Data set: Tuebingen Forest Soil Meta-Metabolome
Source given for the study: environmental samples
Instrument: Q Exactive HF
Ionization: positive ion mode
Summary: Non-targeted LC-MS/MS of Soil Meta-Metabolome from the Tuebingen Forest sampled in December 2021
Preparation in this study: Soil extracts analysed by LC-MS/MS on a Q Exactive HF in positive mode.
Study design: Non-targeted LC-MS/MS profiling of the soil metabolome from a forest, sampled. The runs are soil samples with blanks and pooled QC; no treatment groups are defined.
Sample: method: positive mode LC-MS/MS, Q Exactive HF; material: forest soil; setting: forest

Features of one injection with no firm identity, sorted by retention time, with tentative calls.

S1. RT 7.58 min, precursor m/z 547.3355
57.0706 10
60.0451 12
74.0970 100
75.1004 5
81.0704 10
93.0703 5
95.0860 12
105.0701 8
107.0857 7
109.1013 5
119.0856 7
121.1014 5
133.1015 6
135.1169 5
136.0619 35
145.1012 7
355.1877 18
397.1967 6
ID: Fragments with one fitting formula: 119.0856 C9H11+, 109.1013 C8H13+, 107.0857 C8H11+, 105.0701 C8H9+, 95.0860 C7H11+, 93.0703 C7H9+, 81.0704 C6H9+. No formula scored well. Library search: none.

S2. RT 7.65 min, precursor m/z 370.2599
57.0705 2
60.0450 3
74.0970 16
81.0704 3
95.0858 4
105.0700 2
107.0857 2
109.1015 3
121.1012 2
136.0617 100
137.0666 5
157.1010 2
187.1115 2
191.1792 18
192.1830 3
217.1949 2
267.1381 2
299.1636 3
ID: No formula scored well. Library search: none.

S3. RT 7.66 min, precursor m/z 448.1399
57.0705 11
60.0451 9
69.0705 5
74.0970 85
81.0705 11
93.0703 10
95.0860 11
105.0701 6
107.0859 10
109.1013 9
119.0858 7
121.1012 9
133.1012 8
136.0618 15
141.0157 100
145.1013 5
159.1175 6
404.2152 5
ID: Fragments with one fitting formula: 119.0858 C9H11+, 109.1013 C8H13+, 107.0859 C8H11+, 105.0701 C8H9+, 95.0860 C7H11+, 93.0703 C7H9+. No formula scored well. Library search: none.
